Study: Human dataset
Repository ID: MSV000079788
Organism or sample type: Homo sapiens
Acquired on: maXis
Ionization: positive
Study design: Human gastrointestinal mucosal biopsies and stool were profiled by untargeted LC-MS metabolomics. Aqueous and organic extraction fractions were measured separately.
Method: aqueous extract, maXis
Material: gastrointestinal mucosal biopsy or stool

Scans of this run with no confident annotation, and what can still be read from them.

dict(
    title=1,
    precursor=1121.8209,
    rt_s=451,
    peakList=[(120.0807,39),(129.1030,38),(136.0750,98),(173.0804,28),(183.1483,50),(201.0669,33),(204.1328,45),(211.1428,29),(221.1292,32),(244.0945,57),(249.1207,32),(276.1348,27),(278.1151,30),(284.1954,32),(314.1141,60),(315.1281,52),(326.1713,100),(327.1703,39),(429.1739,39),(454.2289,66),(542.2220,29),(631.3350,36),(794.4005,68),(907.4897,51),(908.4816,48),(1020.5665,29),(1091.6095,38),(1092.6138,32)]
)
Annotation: By mass alone: 129.1030 C6H13N2O+, 120.0807 C8H10N+. Commonly read as 120.0807 (phenylalanine immonium), though other structures fit. No confident formula. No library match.

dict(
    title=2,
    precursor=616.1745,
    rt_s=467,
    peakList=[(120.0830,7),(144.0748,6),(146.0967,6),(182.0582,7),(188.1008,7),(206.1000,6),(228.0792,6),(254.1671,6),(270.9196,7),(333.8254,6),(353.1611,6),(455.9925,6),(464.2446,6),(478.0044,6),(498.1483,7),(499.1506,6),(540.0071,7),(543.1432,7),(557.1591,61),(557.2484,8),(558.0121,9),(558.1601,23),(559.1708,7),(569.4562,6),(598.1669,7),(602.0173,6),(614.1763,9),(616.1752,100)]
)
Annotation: Mass differences fit H2O to 598.1669. By mass alone: 146.0967 C10H12N+. No confident formula. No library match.

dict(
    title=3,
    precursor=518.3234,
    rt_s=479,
    peakList=[(133.0812,7),(142.9353,7),(144.0757,9),(145.9790,7),(152.8868,7),(159.1056,7),(184.0730,100,"C5H15NO4P+"),(185.0737,15),(188.9891,7),(189.0328,8),(212.0639,7),(215.9868,7),(227.1046,7),(228.2023,7),(267.0565,8),(275.0512,9),(309.1907,8),(310.9163,7),(326.1632,9),(327.1691,7,"C17H28O4P+ loss of C9H21NO3"),(337.1057,9),(341.2388,11),(380.7241,7),(385.1702,9),(437.9330,7),(438.2325,7),(441.1544,7),(475.4296,8)]
)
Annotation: Tentative composition C26H49NO7P+.

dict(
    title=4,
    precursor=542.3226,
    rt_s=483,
    peakList=[(75.0876,5),(117.0668,5),(121.1014,5,"C9H13+"),(124.0747,5,"C7H10NO+"),(124.9969,12),(132.0800,5,"C9H10N+"),(136.0849,6),(138.0327,6),(159.0930,5),(163.1121,6,"C11H15O+"),(166.0703,5),(166.0939,6),(177.1084,6),(184.0717,100,"C5H15NO4P+"),(185.0751,12),(192.0923,6),(204.8861,5),(211.1299,6),(232.0923,6,"C6H19NO6P+"),(306.1608,6),(307.3793,6),(346.1041,5,"C14H21NO7P+ loss of C14H28"),(358.3274,6),(368.2231,6),(394.8979,6),(422.1990,5),(457.0687,6),(542.3226,7,"precursor")]
)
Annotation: A weak lead: LPC 20:5, C28H48NO7P, [M+H]+.

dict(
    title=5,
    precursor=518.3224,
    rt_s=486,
    peakList=[(104.1074,18,"C5H14NO+"),(124.9998,9,"C2H6O4P+"),(184.0724,100,"C5H15NO4P+"),(185.0756,5),(258.1093,4,"C8H21NO6P+"),(335.2573,6,"C21H35O3+ loss of C5H14NO4P"),(500.3140,6,"C26H47NO6P+ loss of H2O"),(518.3224,13,"precursor")]
)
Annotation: A weak lead: LPC 18:3, C26H48NO7P, [M+H]+. A better scan would help confirm this.

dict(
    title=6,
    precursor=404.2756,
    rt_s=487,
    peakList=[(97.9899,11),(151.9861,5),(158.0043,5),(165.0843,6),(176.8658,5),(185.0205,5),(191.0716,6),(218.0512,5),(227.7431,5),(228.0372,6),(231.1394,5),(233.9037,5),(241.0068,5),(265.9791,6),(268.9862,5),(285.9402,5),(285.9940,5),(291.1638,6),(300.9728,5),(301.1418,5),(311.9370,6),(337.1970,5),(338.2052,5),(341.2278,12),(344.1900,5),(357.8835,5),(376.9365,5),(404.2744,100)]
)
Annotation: Composition C22H39NNaO4+; not identified further. Another ion of the same compound would help confirm this.

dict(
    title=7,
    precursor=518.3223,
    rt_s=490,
    peakList=[(91.0538,8,"C7H7+"),(104.1076,23,"C5H14NO+"),(133.0848,8),(135.1114,15),(146.9786,14),(184.0717,100,"C5H15NO4P+"),(186.9750,9),(208.0163,14,"C9H7NO3P+"),(216.1241,8,"C10H18NO4+"),(221.1352,9),(238.9559,9),(239.9248,9),(258.1055,18),(266.9297,8),(277.0880,8),(278.8554,8),(310.0441,8),(311.2600,18),(317.1616,10),(413.1965,9),(457.2326,41),(458.2397,44),(459.2452,9),(466.2254,8),(474.0566,10),(500.3104,13,"C26H47NO6P+ loss of H2O"),(516.3102,11),(518.3252,11,"precursor")]
)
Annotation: A weak lead: LPC 18:3, C26H48NO7P, [M+H]+.

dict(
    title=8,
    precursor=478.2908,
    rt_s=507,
    peakList=[(64.8889,10),(93.0717,10),(95.0840,16,"C7H11+"),(121.0993,11),(123.1166,11,"C9H15+"),(124.9976,9),(128.0810,10),(135.1174,10,"C10H15+"),(161.1343,11),(162.9675,10),(173.0247,14),(173.1346,10),(181.1556,11),(184.0712,24),(192.9474,10),(210.1895,10),(274.8009,9),(293.0835,10),(306.2807,36,"C20H36NO+ loss of C3H9O6P"),(316.1136,10),(317.1406,9),(332.0992,9),(335.2072,10),(337.2727,100,"C21H37O3+ loss of C2H8NO4P"),(337.6682,9),(338.2766,47),(475.3473,14),(476.3575,11)]
)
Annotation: Tentative composition C23H45NO7P+.

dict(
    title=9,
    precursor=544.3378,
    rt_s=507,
    peakList=[(78.0882,4),(104.1093,15),(124.9984,5,"C2H6O4P+"),(146.9814,11),(147.0811,5,"C10H11O+"),(184.0727,100,"C5H15NO4P+"),(185.0740,8),(335.1520,4),(337.2690,6),(353.1650,5),(361.2731,11,"C23H37O3+ loss of C5H14NO4P"),(440.2241,4),(481.1444,4),(483.2450,28),(484.2509,12),(542.3193,7),(544.3333,10,"precursor")]
)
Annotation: A weak lead: LPC 20:4, C28H50NO7P, [M+H]+.

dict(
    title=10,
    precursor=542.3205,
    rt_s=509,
    peakList=[(104.1068,25,"C5H14NO+"),(146.9809,23,"C2H5NaO4P+"),(184.0733,13),(337.2733,17),(338.2737,6),(483.2467,100,"C23H41NaO7P+ loss of C3H9N"),(484.2488,25),(485.2513,7),(542.3194,16,"precursor")]
)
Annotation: C26H50NNaO7P+; most likely C26H50NO7P as [M+Na]+. No structure assigned.

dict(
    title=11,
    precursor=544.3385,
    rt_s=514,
    peakList=[(104.1069,23,"C5H14NO+"),(124.9984,4,"C2H6O4P+"),(146.9797,4),(184.0721,100,"C5H15NO4P+"),(185.0751,7),(483.2444,8),(544.3395,17,"precursor")]
)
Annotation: Probably LPC 20:4, C28H50NO7P, as [M+H]+.

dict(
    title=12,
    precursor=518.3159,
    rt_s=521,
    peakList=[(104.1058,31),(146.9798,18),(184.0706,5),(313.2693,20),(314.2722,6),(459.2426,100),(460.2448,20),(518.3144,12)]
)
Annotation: Composition C24H50NNaO7P+; not identified further.

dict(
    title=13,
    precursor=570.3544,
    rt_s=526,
    peakList=[(91.8846,8),(104.1050,53),(124.0815,11),(124.9994,8,"C2H6O4P+"),(133.0879,11),(184.0733,100,"C5H15NO4P+"),(210.1175,6),(213.1451,5),(222.9803,7),(228.9718,6),(239.2318,10),(248.9465,6),(258.1057,7),(280.2382,6),(289.1189,6,"C13H22O5P+"),(306.6864,6),(313.2734,24,"C19H37O3+"),(316.1149,6),(377.1838,6),(387.2898,12,"C25H39O3+ loss of C5H14NO4P"),(402.9058,6),(428.0026,6),(454.0525,6),(494.5724,6),(509.2628,15),(552.3455,12,"C30H51NO6P+ loss of H2O"),(553.3542,7),(570.3506,20,"precursor")]
)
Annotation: A weak lead: LPC 22:5, C30H52NO7P, [M+H]+.

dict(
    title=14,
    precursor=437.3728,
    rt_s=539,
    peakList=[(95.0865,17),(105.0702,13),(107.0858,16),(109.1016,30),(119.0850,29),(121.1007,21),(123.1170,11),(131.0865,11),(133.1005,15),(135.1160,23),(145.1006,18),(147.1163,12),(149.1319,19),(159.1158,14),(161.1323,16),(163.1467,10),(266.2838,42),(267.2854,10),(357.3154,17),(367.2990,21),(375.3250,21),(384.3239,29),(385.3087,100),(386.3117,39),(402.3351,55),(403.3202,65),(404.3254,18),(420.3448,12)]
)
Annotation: Mass differences fit NH3 to 420.3448, H2O + NH3 to 402.3351. Ranked ion formulas (unconfirmed): C26H49N2O3+ (score 0.78, explains 73%). If right, neutral C26H48N2O3, [M+H]+. Under C26H49N2O3+: peaks explained: 420.3448 C26H46NO3+, 402.3351 C26H44NO2+, 384.3239 C26H42NO+, 375.3250 C25H43O2+, 357.3154 C25H41O+, 266.2838 C18H36N+, 163.1467 C12H19+, 161.1323 C12H17+, 159.1158 C12H15+, 149.1319 C11H17+, 147.1163 C11H15+, 145.1006 C11H13+, 135.1160 C10H15+, 133.1005 C10H13+, 131.0865 C10H11+, 123.1170 C9H15+, 121.1007 C9H13+, 119.0850 C9H11+, 109.1016 C8H13+, 107.0858 C8H11+, 105.0702 C8H9+, 95.0865 C7H11+. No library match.

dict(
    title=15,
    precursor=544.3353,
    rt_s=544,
    peakList=[(102.0705,15),(104.1068,37,"C5H14NO+"),(104.1245,13),(124.0815,22),(124.8821,13),(146.9821,51,"C2H5NaO4P+"),(162.1110,18,"C7H16NO3+"),(164.0172,13),(168.1054,15),(184.0733,100),(201.9322,14),(210.1175,13),(239.1036,13),(261.1066,13),(276.0842,13),(285.2283,12),(288.2678,13),(339.2893,19,"C21H39O3+"),(340.2891,14),(347.9991,13),(402.9576,13),(441.2507,13),(442.0778,13),(442.7719,13),(471.1876,14),(485.2625,89,"C23H43NaO7P+ loss of C3H9N"),(486.2587,14,"C22H42NNaO7P+ loss of C4H10"),(544.3311,32,"precursor")]
)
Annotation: Tentative composition C26H52NNaO7P+.
